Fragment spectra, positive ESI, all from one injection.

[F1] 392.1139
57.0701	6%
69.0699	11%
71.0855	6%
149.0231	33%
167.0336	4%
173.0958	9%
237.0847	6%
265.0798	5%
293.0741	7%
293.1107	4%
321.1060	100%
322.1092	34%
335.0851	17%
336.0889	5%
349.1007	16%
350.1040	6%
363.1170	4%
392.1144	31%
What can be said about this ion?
Small ions: 71.0855 C5H11+, 69.0699 C5H9+, 57.0701 C4H9+. Eluted at 550 s.

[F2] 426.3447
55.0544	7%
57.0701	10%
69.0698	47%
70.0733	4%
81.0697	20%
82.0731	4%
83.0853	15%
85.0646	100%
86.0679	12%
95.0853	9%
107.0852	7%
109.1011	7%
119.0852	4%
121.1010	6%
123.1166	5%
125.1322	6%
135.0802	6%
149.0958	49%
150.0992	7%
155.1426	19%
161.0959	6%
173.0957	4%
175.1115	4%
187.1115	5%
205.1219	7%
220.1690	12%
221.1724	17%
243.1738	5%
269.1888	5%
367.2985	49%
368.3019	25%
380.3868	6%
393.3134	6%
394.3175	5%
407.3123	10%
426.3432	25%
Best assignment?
Small ions: 155.1426 C10H19O+, 149.0958 C10H13O+, 135.0802 C9H11O+, 125.1322 C9H17+, 123.1166 C9H15+, 121.1010 C9H13+, 109.1011 C8H13+, 107.0852 C8H11+, 95.0853 C7H11+, 85.0646 C5H9O+, 83.0853 C6H11+, 81.0697 C6H9+, 69.0698 C5H9+, 57.0701 C4H9+, 55.0544 C4H7+. Eluted at 583 s.

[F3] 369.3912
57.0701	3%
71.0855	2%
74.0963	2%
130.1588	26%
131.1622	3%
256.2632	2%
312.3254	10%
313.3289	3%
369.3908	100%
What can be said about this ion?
Likely formula C24H49NO ([M+H]+, ion C24H50NO+). The selected precursor is its M+1 isotope peak. Eluted at 610 s.

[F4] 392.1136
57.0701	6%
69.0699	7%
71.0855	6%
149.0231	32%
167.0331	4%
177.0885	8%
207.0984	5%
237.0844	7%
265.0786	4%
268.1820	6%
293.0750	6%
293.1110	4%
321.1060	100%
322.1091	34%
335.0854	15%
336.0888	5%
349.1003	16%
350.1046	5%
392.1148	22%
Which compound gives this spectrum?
Small ions: 71.0855 C5H11+, 69.0699 C5H9+, 57.0701 C4H9+. Eluted at 637 s.

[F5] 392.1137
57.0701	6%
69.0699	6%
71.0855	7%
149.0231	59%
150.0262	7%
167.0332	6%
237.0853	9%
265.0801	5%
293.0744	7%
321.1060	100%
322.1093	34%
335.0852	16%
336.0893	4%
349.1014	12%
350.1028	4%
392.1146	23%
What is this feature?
Small ions: 71.0855 C5H11+, 69.0699 C5H9+, 57.0701 C4H9+. Eluted at 681 s.

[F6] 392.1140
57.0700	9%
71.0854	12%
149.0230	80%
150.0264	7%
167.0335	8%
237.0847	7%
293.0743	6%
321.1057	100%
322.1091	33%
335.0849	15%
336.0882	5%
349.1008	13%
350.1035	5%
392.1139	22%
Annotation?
Small ions: 71.0854 C5H11+, 57.0700 C4H9+. Eluted at 735 s.

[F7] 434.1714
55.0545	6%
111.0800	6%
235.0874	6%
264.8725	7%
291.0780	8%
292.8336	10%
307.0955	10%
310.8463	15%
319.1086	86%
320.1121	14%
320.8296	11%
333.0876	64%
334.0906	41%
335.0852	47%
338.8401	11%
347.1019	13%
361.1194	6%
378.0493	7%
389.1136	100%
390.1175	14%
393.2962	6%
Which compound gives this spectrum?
Neutral losses: C2H7N to 389.1136. Small ions: 111.0800 C7H11O+, 55.0545 C4H7+. Formula candidates: C22H29NO6P+, score 0.10. Eluted at 745 s.

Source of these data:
Organism or sample type: Alternaria
Instrument: Q Exactive
This injection: extract: ethyl acetate; time: 3 weeks; material: fungal culture extract; method: C18 reverse phase, positive ESI, Q Exactive
Project: Chemical and Genetic Fungal Diversity
Keywords: LCMS, ALTERNARIA
